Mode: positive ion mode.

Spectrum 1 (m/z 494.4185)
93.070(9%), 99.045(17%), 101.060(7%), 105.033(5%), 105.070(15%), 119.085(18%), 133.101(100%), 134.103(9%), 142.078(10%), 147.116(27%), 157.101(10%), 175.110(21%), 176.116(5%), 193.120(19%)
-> Ion C30H56NO4+, likely [M+NH4]+ of C30H52O4; structure open. A better scan would help confirm this. Observed at 10.8 min.
Peaks:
  93.070 C7H9+
  99.045 C5H7O2+
  101.060 C5H9O2+
  105.033 C7H5O+
  105.070 C8H9+
  119.085 C9H11+
  133.101 C10H13+
  147.116 C11H15+
  157.101 C12H13+

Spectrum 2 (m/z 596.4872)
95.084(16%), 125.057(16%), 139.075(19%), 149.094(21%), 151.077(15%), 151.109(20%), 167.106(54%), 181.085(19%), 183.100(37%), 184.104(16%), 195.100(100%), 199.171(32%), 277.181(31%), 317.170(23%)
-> Best ion formula, uncertain: C35H66NO6+. Some main peaks are unassigned, so the spectrum may be mixed. Observed at 10.8 min.

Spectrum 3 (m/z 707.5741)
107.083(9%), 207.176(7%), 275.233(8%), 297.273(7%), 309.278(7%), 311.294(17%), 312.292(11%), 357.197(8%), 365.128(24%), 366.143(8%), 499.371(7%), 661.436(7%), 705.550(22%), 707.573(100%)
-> Unassigned. Observed at 10.8 min.

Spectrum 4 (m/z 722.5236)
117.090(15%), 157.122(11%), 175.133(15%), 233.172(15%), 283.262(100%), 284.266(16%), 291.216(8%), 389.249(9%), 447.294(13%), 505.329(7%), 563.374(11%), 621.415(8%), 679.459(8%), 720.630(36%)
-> Small ions: 157.122 C9H17O2+. Observed at 10.8 min.

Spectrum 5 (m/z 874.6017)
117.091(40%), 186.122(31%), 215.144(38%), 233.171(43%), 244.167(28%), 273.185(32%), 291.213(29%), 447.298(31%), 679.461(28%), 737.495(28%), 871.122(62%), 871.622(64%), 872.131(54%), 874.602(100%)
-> Small ions: 117.091 C6H13O2+. Observed at 10.9 min.

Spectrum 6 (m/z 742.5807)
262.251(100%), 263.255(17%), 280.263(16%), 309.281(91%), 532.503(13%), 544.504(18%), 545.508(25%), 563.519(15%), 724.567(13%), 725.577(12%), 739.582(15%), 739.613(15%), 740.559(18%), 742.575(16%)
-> Probably HexCer 36:2;O3, C42H79NO9, as [M+H]+. Observed at 10.9 min.
Peaks:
  262.251 C18H32N+
  280.263 C18H34NO+
  545.508 C40H65+
  563.519 C40H67O+
  724.567 C42H78NO8+
  725.577 C42H79NO8+•
  742.575 precursor

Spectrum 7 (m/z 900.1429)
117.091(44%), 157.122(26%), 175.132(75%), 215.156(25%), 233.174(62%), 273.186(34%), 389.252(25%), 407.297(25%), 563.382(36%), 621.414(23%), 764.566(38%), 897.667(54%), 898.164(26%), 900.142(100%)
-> Small ions: 117.091 C6H13O2+. Observed at 10.9 min.

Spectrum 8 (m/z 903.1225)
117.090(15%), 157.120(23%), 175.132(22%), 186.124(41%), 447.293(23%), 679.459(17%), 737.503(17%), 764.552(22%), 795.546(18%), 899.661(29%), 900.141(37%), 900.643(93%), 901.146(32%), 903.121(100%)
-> No confident match or formula. Observed at 10.9 min.

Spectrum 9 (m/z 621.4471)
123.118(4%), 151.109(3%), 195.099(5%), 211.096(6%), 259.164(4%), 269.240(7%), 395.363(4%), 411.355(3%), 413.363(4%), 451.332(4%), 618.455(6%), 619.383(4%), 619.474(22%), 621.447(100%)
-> Best ion formula, uncertain: C38H62NaO5+. Another ion of the same compound would help confirm this. Observed at 10.9 min.

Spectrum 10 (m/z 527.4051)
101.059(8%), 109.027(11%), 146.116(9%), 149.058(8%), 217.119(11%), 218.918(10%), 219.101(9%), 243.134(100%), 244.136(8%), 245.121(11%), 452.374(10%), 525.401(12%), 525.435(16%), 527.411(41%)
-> Best ion formula, uncertain: C32H56NaO4+. Another ion of the same compound would help confirm this. Observed at 10.9 min.
Peaks:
  101.059 C5H9O2+
  109.027 C6H5O2+
  149.058 C9H9O2+
  217.119 C12H18NaO2+
  219.101 C13H15O3+
  243.134 C14H20NaO2+
  527.411 precursor

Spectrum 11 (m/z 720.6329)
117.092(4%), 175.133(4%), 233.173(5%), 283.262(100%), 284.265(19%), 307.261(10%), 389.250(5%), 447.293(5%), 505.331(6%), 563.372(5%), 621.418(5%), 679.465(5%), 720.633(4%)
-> Tentatively CCCCCCCCCCCCCCCC(=O)OCCOCCOCCOCCOCCOCCOCCCCCCCCCCCCC or a related isomer (C41H82O8, [M+NH4]+). A better scan would help confirm this. Observed at 11.0 min.
Peaks:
  175.133 C9H19O3+
  233.173 C12H25O4+
  283.262 C18H35O2+
  307.261 C20H35O2+
  720.633 precursor
Chance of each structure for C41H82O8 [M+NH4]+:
  CCCCCCCCCCCCCCCC(=O)OCCOCCOCCOCCOCCOCCOCCCCCCCCCCCCC: 0.59
  not listed: 0.41

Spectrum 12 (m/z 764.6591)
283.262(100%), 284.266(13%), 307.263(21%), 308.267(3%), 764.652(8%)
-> Best ion formula, uncertain: C43H90NO9+. Observed at 11.0 min.
Peaks:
  283.262 C18H35O2+
  307.263 C20H35O2+
  764.652 precursor
Chance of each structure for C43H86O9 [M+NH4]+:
  CCCCCCCCCCCCCCCC(=O)OCCOCCOCCOCCOCCOCCOCCOCCCCCCCCCCCCC: 0.48
  not listed: 0.52

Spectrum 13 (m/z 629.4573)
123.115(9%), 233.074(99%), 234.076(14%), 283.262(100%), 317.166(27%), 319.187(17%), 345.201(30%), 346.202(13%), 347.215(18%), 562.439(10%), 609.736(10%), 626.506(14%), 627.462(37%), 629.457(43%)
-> No annotation. Observed at 11.1 min.

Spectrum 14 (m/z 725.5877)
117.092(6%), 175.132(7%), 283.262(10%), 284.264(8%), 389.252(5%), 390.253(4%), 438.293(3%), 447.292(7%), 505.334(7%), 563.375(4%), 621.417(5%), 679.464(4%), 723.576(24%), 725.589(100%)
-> Best ion formula, uncertain: C41H82NaO8+. Another ion of the same compound would help confirm this. Observed at 11.1 min.

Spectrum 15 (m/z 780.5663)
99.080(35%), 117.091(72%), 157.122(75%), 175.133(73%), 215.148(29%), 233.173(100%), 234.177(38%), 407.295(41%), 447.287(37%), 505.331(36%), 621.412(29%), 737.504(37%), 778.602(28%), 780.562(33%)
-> Small ions: 157.122 C9H17O2+, 117.091 C6H13O2+. Observed at 11.1 min.

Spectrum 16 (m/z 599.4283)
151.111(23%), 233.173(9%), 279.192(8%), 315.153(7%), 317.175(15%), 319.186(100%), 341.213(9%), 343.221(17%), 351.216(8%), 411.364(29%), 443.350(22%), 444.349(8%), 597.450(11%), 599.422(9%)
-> Not annotated. Observed at 11.1 min.

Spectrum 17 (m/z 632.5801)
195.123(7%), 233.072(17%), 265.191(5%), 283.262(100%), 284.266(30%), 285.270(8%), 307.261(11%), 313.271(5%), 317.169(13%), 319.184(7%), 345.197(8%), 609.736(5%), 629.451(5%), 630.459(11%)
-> Ion C37H78NO6+, likely [M+NH4]+ of C37H74O6; structure open. Class: Fatty Acyls. A better scan would help confirm this. Observed at 11.2 min.
Peaks:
  283.262 C18H35O2+
  307.261 C20H35O2+
  313.271 C19H37O3+
Chance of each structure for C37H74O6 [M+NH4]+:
  CCCCCCCCCCCCCCCC(=O)OCCOCCOCCOCCOCCCCCCCCCCCCC: 0.45
  not listed: 0.55

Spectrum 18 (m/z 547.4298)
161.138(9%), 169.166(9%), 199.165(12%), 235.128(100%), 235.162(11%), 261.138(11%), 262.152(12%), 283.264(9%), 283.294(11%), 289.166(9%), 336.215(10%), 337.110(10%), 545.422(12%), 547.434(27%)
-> Small ions: 161.138 C6H17N4O+. Observed at 11.2 min.

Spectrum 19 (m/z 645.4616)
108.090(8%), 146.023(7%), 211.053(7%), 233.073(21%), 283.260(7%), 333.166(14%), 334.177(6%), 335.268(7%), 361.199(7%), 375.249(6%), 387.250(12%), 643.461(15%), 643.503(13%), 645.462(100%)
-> Unassigned. Observed at 11.2 min.

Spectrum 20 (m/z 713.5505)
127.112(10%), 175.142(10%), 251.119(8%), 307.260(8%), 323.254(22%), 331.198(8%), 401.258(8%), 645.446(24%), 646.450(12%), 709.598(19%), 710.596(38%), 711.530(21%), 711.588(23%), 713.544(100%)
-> Small ions: 127.112 C8H15O+. Observed at 11.2 min.

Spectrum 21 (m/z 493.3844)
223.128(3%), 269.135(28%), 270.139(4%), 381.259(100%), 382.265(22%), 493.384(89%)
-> Ion C28H54NaO5+, likely [M+Na]+ of C28H54O5; structure open. Observed at 11.2 min.
Peaks:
  269.135 C12H22NaO5+
  381.259 C20H38NaO5+
  493.384 precursor
Chance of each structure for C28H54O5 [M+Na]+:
  2-ethylhexyl 6-[6-(2-ethylhexoxy)-6-oxohexoxy]hexanoate, CCCCC(CC)COC(=O)CCCCCOCCCCCC(=O)OCC(CC)CCCC: 0.21
  CCCCC(CC)COC(=O)CC(OCC(CC)CCCC)C(=O)OCC(CC)CCCC (in silico): 0.03
  not listed: 0.76

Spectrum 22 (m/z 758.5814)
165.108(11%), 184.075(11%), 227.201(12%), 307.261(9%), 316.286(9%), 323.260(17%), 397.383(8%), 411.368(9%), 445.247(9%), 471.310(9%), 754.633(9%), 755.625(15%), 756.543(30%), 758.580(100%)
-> Unknown. Observed at 11.3 min.

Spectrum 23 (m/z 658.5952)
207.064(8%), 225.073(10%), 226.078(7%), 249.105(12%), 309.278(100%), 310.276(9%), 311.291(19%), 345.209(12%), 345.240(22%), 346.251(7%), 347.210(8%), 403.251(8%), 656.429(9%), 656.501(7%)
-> Ranked ion formulas (unconfirmed): C39H80NO6+ (score 0.61, explains 43%). Top candidate: [M+NH4]+ of C39H76O6. Observed at 11.3 min.

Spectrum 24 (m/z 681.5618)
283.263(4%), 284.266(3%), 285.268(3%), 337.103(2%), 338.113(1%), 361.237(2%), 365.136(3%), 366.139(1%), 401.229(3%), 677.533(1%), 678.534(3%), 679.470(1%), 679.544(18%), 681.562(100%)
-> Likely inorganic or metal-containing ion. A better scan would help confirm this. Observed at 11.3 min.

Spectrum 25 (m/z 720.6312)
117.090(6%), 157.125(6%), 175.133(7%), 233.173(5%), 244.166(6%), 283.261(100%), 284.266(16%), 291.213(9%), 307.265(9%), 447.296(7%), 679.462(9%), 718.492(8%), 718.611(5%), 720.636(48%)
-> Tentatively CCCCCCCCCCCCCCCC(=O)OCCOCCOCCOCCOCCOCCOCCCCCCCCCCCCC or a related isomer (C41H82O8, [M+NH4]+). A better scan would help confirm this. Observed at 11.4 min.
Peaks:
  117.090 C6H13O2+
  175.133 C9H19O3+
  233.173 C12H25O4+
  283.261 C18H35O2+
  720.636 precursor
Chance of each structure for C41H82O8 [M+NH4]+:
  CCCCCCCCCCCCCCCC(=O)OCCOCCOCCOCCOCCOCCOCCCCCCCCCCCCC: 0.58
  not listed: 0.42

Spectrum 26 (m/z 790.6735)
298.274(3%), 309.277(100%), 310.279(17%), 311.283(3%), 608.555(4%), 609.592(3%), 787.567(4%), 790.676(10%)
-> Ion C45H92NO9+, likely [M+NH4]+ of C45H88O9; structure open. Observed at 11.4 min.
Peaks:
  309.277 C20H37O2+
  790.676 precursor
Chance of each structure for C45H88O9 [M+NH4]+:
  CCCCCCCCC=CCCCCCCCC(=O)OCCOCCOCCOCCOCCOCCOCCOCCCCCCCCCCCCC (in silico): 0.20
  not listed: 0.80

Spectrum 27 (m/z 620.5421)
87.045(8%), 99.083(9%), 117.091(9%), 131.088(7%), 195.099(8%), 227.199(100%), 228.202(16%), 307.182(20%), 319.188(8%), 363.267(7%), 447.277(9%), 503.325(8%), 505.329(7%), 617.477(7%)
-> Tentatively CCCCCCCCCCCCCOCCOCCOCCOCCOCCOC(=O)CCCCCCCCCCC or a related isomer (C35H70O7, [M+NH4]+). A better scan would help confirm this. Observed at 11.4 min.
Peaks:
  87.045 C4H7O2+
  117.091 C6H13O2+
  227.199 C14H27O2+
Chance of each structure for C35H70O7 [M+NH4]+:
  CCCCCCCCCCCCCOCCOCCOCCOCCOCCOC(=O)CCCCCCCCCCC: 0.54
  not listed: 0.46

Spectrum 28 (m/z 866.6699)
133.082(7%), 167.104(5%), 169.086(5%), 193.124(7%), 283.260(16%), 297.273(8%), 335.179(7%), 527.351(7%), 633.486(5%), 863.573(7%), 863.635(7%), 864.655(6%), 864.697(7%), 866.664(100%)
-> Best ion formula, uncertain: C48H93NNaO10+. Another ion of the same compound would help confirm this. Observed at 11.4 min.

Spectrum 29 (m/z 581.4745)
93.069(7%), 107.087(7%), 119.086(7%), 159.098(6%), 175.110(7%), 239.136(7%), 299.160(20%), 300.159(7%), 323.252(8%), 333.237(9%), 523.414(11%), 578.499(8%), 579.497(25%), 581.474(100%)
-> Small ions: 119.086 C9H11+. Observed at 11.5 min.

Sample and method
Acquired on: maXis
Study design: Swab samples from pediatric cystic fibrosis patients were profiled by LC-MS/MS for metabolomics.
Run type: blank
Method: maXis LC-MS/MS
Title: Pediatric CF samples
